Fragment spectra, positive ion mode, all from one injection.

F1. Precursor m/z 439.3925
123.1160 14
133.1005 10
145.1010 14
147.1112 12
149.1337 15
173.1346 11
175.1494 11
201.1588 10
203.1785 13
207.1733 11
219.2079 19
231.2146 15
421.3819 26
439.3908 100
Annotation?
Ion formula C31H51O+; adduct and structure open. Retention 8.5 min.

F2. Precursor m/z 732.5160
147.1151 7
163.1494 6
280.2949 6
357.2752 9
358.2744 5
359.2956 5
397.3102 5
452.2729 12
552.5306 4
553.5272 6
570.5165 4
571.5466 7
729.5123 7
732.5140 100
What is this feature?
Ion formula C44H71NNaO6+; adduct and structure open. Another ion of the same compound would help confirm this. Retention 8.5 min.

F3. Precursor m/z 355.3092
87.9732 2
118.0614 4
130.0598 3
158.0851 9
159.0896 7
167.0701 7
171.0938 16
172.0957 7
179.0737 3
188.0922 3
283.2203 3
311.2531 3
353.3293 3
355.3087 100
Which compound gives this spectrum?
Ion formula C24H39N2+; adduct and structure open. This scan alone may not settle the call. Retention 8.5 min.

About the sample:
Sample origin: Homo sapiens
Mass spectrometer: maXis
Extract: methanol-water (1:1)
Method: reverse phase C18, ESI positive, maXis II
Clinical group: healthy
Material: feces
Data set: twin study
